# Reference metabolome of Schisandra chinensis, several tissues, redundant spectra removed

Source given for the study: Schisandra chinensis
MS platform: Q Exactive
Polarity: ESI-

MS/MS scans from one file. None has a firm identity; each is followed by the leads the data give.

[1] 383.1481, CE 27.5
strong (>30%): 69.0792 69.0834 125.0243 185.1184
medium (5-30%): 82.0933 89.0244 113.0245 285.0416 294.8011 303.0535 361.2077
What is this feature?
Small ions: 125.0243 C6H5O3-, 113.0245 C5H5O3-, 89.0244 C3H5O3-. Commonly read as 113.0245 (hexuronic acid or hexose fragment), though other structures fit.

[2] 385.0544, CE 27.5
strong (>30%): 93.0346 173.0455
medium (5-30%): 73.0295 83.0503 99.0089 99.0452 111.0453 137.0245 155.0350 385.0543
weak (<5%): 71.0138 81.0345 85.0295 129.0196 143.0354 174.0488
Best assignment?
Small ions: 155.0350 C7H7O4-, 111.0453 C6H7O2-, 99.0452 C5H7O2-, 99.0089 C4H3O3-, 93.0346 C6H5O-, 83.0503 C5H7O-, 73.0295 C3H5O2-. Commonly read as 93.0346 (phenolate), though other structures fit.

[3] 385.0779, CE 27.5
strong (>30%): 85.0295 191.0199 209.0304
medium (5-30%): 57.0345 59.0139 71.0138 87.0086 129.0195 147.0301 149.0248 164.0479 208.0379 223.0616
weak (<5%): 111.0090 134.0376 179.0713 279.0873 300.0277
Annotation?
[M-H]- of C16H18O11, probably O-Feruloylgalactaric acid, COc1cc(C=CC(=O)OC(C(=O)O)C(O)C(O)C(O)C(=O)O)ccc1O. Likely class: Organooxygen compounds.
Peak formulas, by exact mass: 223.0616 C11H11O5- (C5H6O6 lost); 209.0304 C6H9O8- (piece *OC(C(=O)O)C(O)C(O)C(O)C(=O)O); 191.0199 C6H7O7- (piece *C(C(=O)O)C(O)C(O)C(O)C(=O)O); 164.0479 C9H8O3-•; 149.0248 C8H5O3-; 147.0301 C5H7O5-; 129.0195 C5H5O4-; 111.0090 C5H3O3-; 87.0086 C3H3O3-; 85.0295 C4H5O2-; 71.0138 C3H3O2-; 59.0139 C2H3O2- acetate or sugar cross-ring ion; 57.0345 C3H5O-
Candidates for C16H18O11 [M-H]-, with the chance of each: O-Feruloylgalactaric acid, COc1cc(C=CC(=O)OC(C(=O)O)C(O)C(O)C(O)C(=O)O)ccc1O (0.82); not listed (0.18)

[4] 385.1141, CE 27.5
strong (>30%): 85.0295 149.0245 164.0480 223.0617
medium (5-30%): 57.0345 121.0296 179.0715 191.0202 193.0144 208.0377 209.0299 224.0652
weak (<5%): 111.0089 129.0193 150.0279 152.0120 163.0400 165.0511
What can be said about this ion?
[M-H]- of C17H22O10; a weak lead is Sinapoylhexoside, COc1cc(C=CC(=O)OC2OC(CO)C(O)C(O)C2O)cc(OC)c1O or something close to it.
Peak formulas, by exact mass: 223.0617 C11H11O5- (C6H10O5 lost); 209.0299 C6H9O8- (C11H12O2 lost); 208.0377 C10H8O5-•; 193.0144 C9H5O5- (C8H16O5 lost); 191.0202 C6H7O7- (C11H14O3 lost); 179.0715 C10H11O3-; 164.0480 C9H8O3-•; 163.0400 C9H7O3-; 149.0245 C8H5O3-; 121.0296 C7H5O2-; 111.0089 C5H3O3-; 85.0295 C4H5O2-; 57.0345 C3H5O-

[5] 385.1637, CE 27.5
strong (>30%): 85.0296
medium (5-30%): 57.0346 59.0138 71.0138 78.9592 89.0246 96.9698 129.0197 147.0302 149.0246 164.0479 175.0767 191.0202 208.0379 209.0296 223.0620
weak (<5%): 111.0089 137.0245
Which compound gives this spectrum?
Candidate ion formulas, none certain: C15H30O9P- 0.66. Assuming C15H30O9P-: peaks explained: 175.0767 C11H11O2-, 149.0246 C8H5O3-, 147.0302 C5H7O5-, 137.0245 C7H5O3-, 129.0197 C5H5O4-, 111.0089 C5H3O3-, 96.9698 H2O4P-, 89.0246 C3H5O3-, 85.0296 C4H5O2-, 78.9592 O3P-, 71.0138 C3H3O2-, 59.0138 C2H3O2-, 57.0346 C3H5O-.

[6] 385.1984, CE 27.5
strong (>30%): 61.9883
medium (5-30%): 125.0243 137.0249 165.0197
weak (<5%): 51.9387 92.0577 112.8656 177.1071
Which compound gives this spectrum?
Candidate ion formulas, none certain: C18H29N2O7- 0.75. Assuming C18H29N2O7-: peaks explained: 165.0197 C8H5O4-, 137.0249 C7H5O3-, 125.0243 C6H5O3-.

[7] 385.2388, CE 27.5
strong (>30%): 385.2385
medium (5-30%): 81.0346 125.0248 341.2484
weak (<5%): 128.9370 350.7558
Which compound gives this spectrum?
Ion C24H33O4-, likely [M-H]- of C24H34O4; structure open.
Peak formulas, by exact mass: 385.2385 C24H33O4- precursor; 341.2484 C23H33O2- (CO2 lost); 125.0248 C6H5O3-; 81.0346 C5H5O-
Candidates for C24H34O4 [M-H]-, with the chance of each: 12alpha-hydroxy-3-oxochola-4,6-dien-24-oate, CC(CCC(=O)O)C1CCC2C3C=CC4=CC(=O)CCC4(C)C3CC(O)C12C (0.10); CC(=CCCC1(C)CCc2cc(O)cc(C)c2O1)CCC=C(C)CCC(=O)O (0.05); 3,12-Dioxochol-4-en-24-oic Acid, CC(CCC(=O)O)C1CCC2C3CCC4=CC(=O)CCC4(C)C3CC(=O)C12C (0.03); not listed (0.82)

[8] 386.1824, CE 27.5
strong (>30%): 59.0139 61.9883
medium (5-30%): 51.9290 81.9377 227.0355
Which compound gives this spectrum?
Tentative composition C18H28NO8-.
Peak formulas, by exact mass: 59.0139 C2H3O2-

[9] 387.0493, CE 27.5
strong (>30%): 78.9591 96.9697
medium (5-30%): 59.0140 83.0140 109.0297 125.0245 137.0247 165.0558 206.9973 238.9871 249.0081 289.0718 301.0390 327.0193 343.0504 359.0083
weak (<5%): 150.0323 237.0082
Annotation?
Precursor loses H3PO4 to 289.0718. Small ions: 125.0245 C6H5O3-, 109.0297 C6H5O2-, 83.0140 C4H3O2-, 59.0140 C2H3O2-.

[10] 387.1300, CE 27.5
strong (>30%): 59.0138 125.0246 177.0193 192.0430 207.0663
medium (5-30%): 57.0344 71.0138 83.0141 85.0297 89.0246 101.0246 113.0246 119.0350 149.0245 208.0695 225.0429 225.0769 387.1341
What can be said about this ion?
[M-H]- of C17H24O10; a weak lead is COc1cc(C(=O)CCOC2OC(CO)C(O)C(O)C2O)cc(OC)c1O or something close to it.
Peak formulas, by exact mass: 387.1341 C17H23O10- precursor; 225.0769 C11H13O5- (C6H10O5 lost); 207.0663 C11H11O4- (C6H12O6 lost); 192.0430 C10H8O4-•; 177.0193 C9H5O4-; 149.0245 C8H5O3-; 125.0246 C6H5O3-; 119.0350 C4H7O4-; 113.0246 C5H5O3-; 101.0246 C4H5O3-; 89.0246 C3H5O3-; 85.0297 C4H5O2-; 83.0141 C4H3O2-; 71.0138 C3H3O2-; 59.0138 C2H3O2-; 57.0344 C3H5O-
Candidates for C17H24O10 [M-H]-, with the chance of each: COc1cc(C(=O)CCOC2OC(CO)C(O)C(O)C2O)cc(OC)c1O (0.19); not listed (0.81)

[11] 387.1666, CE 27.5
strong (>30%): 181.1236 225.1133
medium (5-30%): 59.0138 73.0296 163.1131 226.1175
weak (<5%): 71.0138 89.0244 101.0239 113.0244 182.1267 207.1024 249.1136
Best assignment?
Ion C18H27O9-, likely [M-H]- of C18H28O9; structure open.
Peak formulas, by exact mass: 249.1136 C14H17O4- (C4H10O5 lost); 225.1133 C12H17O4- (C6H10O5 lost); 181.1236 C11H17O2-; 163.1131 C11H15O-; 113.0244 C5H5O3-; 73.0296 C3H5O2-; 59.0138 C2H3O2-

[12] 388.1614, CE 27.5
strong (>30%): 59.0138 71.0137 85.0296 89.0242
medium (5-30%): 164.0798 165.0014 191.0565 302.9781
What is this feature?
Tentative composition C17H26NO9-.
Peak formulas, by exact mass: 191.0565 C7H11O6- (C10H15NO3 lost); 89.0242 C3H5O3-; 85.0296 C4H5O2-; 71.0137 C3H3O2-; 59.0138 C2H3O2-

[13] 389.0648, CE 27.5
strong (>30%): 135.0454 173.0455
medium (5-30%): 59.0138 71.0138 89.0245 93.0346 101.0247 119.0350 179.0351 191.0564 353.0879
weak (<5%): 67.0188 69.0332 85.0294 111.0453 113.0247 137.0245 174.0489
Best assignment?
[M+Cl]- of C16H18O9; best candidate, uncertain: Chlorogenic Acid, O=C(C=Cc1ccc(O)c(O)c1)OC1CC(O)(C(=O)O)CC(O)C1O. Likely class: Organooxygen compounds.
Peak formulas, by exact mass: 353.0879 C16H17O9- (HCl lost); 191.0564 C7H11O6- (C9H7ClO3 lost); 179.0351 C9H7O4-; 173.0455 C7H9O5-; 135.0454 C8H7O2-; 119.0350 C4H7O4-; 113.0247 C5H5O3-; 101.0247 C4H5O3-; 93.0346 C6H5O-; 89.0245 C3H5O3-; 71.0138 C3H3O2-; 59.0138 C2H3O2-
Candidates for C16H18O9 [M+Cl]-, with the chance of each: Chlorogenic Acid, O=C(C=Cc1ccc(O)c(O)c1)OC1CC(O)(C(=O)O)CC(O)C1O (0.53); Cryptochlorogenic acid, O=C(C=Cc1ccc(O)c(O)c1)OC1C(O)CC(O)(C(=O)O)CC1O (0.14); 1-Caffeoylquinic acid, O=C(C=Cc1ccc(O)c(O)c1)OC1(C(=O)O)CC(O)C(O)C(O)C1 (0.08); O=C(C=Cc1ccc(O)c(O)c1)OC(=O)C1(O)CC(O)C(O)C(O)C1 (0.07); not listed (0.18)

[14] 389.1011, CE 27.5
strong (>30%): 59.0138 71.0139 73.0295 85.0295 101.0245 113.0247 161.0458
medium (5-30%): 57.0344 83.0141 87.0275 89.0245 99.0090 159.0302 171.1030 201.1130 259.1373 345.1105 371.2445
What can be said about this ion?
Candidate ion formulas, none certain: C16H22O9P- 0.75; C17H22ClO8- 0.13. The first would be C16H23O9P as [M-H]-. Assuming C16H22O9P-: main product ions: 345.1105 C15H22O7P-, 201.1130 C10H17O4-, 171.1030 C9H15O3-, 161.0458 C6H9O5-, 159.0302 C6H7O5-, 113.0247 C5H5O3-, 101.0245 C4H5O3-, 99.0090 C4H3O3-, 89.0245 C3H5O3-, 85.0295 C4H5O2-, 83.0141 C4H3O2-, 73.0295 C3H5O2-, 71.0139 C3H3O2-, 59.0138 C2H3O2-, 57.0344 C3H5O-.

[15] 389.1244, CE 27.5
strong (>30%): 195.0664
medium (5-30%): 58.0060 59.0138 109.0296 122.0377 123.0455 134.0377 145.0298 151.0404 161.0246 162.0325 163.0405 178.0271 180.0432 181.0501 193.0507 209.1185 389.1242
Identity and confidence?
[M-H]- of C20H22O8; best candidate, uncertain: Prinsepiol, COc1cc(C2OCC3(O)C(c4ccc(O)c(OC)c4)OCC23O)ccc1O.
Peak formulas, by exact mass: 389.1242 C20H21O8- precursor; 209.1185 C12H17O3- (C8H4O5 lost); 195.0664 C10H11O4- (C10H10O4 lost); 193.0507 C10H9O4- (C10H12O4 lost); 181.0501 C9H9O4-; 163.0405 C9H7O3-; 162.0325 C9H6O3-•; 161.0246 C9H5O3-; 151.0404 C8H7O3-; 145.0298 C9H5O2-; 123.0455 C7H7O2-; 109.0296 C6H5O2-; 59.0138 C2H3O2-
Candidates for C20H22O8 [M-H]-, with the chance of each: Prinsepiol, COc1cc(C2OCC3(O)C(c4ccc(O)c(OC)c4)OCC23O)ccc1O (0.50); COc1cc(C2Oc3cc(C=CCO)cc(OC)c3OC2CO)cc(O)c1O (0.07); not listed (0.43)

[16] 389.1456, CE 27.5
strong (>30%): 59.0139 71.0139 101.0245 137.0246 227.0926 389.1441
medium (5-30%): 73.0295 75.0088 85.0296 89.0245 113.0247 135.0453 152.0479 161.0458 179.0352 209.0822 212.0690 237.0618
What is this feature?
[M-H]- of C17H26O10; a weak lead is COc1cc(CC(O)COC2OC(CO)C(O)C(O)C2O)cc(OC)c1O or something close to it. Likely class: Fatty Acyls.
Peak formulas, by exact mass: 389.1441 C17H25O10- precursor; 237.0618 C8H13O8- (C9H12O2 lost); 227.0926 C11H15O5- (C6H10O5 lost); 212.0690 C10H12O5-•; 209.0822 C11H13O4- (C6H12O6 lost); 179.0352 C9H7O4-; 161.0458 C6H9O5-; 152.0479 C8H8O3-•; 137.0246 C7H5O3-; 135.0453 C8H7O2-; 113.0247 C5H5O3-; 101.0245 C4H5O3-; 89.0245 C3H5O3-; 85.0296 C4H5O2-; 75.0088 C2H3O3-; 73.0295 C3H5O2-; 71.0139 C3H3O2-; 59.0139 C2H3O2-
Candidates for C17H26O10 [M-H]-, with the chance of each: COc1cc(CC(O)COC2OC(CO)C(O)C(O)C2O)cc(OC)c1O (0.22); Todatriol glucoside, COc1cc(CC(O)COC2OC(CO)C(O)C(O)C2O)cc(O)c1OC (0.07); not listed (0.71)

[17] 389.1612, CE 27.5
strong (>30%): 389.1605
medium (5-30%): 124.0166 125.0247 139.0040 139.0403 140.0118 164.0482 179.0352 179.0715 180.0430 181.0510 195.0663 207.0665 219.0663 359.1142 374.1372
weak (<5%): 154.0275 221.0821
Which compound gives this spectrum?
Tentative composition C21H25O7-.
Peak formulas, by exact mass: 389.1605 C21H25O7- precursor; 374.1372 C20H22O7-•; 359.1142 C19H19O7- (C2H6 lost); 221.0821 C12H13O4- (C9H12O3 lost); 219.0663 C12H11O4- (C9H14O3 lost); 207.0665 C11H11O4- (C10H14O3 lost); 195.0663 C10H11O4- (C11H14O3 lost); 181.0510 C9H9O4-; 180.0430 C9H8O4-•; 179.0715 C10H11O3-; 179.0352 C9H7O4-; 164.0482 C9H8O3-•; 154.0275 C7H6O4-•; 140.0118 C6H4O4-•; 139.0403 C7H7O3-; 125.0247 C6H5O3-; 124.0166 C6H4O3-•

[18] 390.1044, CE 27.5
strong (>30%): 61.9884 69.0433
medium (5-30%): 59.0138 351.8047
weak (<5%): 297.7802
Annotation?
Tentative composition C15H20NO11-.
Peak formulas, by exact mass: 59.0138 C2H3O2-

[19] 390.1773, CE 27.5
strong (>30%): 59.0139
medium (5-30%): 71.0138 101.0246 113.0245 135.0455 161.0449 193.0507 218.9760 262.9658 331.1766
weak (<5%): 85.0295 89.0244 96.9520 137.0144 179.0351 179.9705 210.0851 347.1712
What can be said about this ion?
Candidate ion formulas, none certain: C17H28NO9- 0.79. Assuming C17H28NO9-: assigned ions: 331.1766 C16H27O7-, 193.0507 C10H9O4-, 179.0351 C9H7O4-, 161.0449 C6H9O5-, 135.0455 C8H7O2-, 113.0245 C5H5O3-, 101.0246 C4H5O3-, 89.0244 C3H5O3-, 85.0295 C4H5O2-, 71.0138 C3H3O2-, 59.0139 C2H3O2-.

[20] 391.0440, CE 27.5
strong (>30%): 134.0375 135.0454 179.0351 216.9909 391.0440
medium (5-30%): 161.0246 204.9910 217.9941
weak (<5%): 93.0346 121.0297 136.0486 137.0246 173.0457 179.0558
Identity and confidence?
Candidate ion formulas, none certain: C15H16ClO10- 0.29.

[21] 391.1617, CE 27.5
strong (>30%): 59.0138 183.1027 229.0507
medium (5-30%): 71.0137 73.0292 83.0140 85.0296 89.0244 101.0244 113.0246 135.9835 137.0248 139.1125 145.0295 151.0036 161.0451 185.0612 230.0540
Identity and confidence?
Tentative composition C17H27O10-.
Peak formulas, by exact mass: 185.0612 C12H9O2-; 183.1027 C10H15O3-; 161.0451 C6H9O5-; 145.0295 C9H5O2-; 139.1125 C9H15O-; 137.0248 C7H5O3-; 113.0246 C5H5O3-; 101.0244 C4H5O3-; 89.0244 C3H5O3-; 85.0296 C4H5O2-; 83.0140 C4H3O2-; 73.0292 C3H5O2-; 71.0137 C3H3O2-; 59.0138 C2H3O2-

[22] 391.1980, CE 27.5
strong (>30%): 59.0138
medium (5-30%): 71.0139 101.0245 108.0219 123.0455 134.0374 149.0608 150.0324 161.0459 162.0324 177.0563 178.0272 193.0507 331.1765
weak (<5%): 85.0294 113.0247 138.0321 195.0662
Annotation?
Ion C18H31O9-, likely [M+CH3COO]- of C16H28O7; structure open.
Peak formulas, by exact mass: 331.1765 C16H27O7- (C2H4O2 lost); 195.0662 C10H11O4- (C8H20O5 lost); 193.0507 C10H9O4- (C8H22O5 lost); 178.0272 C9H6O4-•; 177.0563 C10H9O3-; 161.0459 C6H9O5-; 150.0324 C8H6O3-•; 149.0608 C9H9O2-; 134.0374 C8H6O2-•; 123.0455 C7H7O2-; 113.0247 C5H5O3-; 108.0219 C6H4O2-•; 101.0245 C4H5O3-; 85.0294 C4H5O2-; 71.0139 C3H3O2-; 59.0138 C2H3O2-

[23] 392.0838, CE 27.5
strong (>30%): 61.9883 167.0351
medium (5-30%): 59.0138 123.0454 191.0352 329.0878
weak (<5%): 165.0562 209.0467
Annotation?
Small ions: 123.0454 C7H7O2-, 59.0138 C2H3O2-.

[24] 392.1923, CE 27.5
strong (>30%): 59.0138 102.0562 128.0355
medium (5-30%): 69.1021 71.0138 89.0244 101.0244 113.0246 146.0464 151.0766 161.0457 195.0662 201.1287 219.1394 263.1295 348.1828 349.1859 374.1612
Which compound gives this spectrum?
Tentative composition C17H30NO9-.
Peak formulas, by exact mass: 263.1295 C15H19O4- (C2H11NO5 lost); 219.1394 C14H19O2- (C3H11NO7 lost); 201.1287 C14H17O- (C3H13NO8 lost); 195.0662 C10H11O4- (C7H19NO5 lost); 161.0457 C6H9O5-; 151.0766 C9H11O2-; 146.0464 C5H8NO4-; 128.0355 C5H6NO3-; 113.0246 C5H5O3-; 102.0562 C4H8NO2-; 101.0244 C4H5O3-; 89.0244 C3H5O3-; 71.0138 C3H3O2-; 59.0138 C2H3O2-

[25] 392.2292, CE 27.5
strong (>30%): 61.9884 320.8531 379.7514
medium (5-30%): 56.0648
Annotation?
Tentative composition C18H34NO8-.
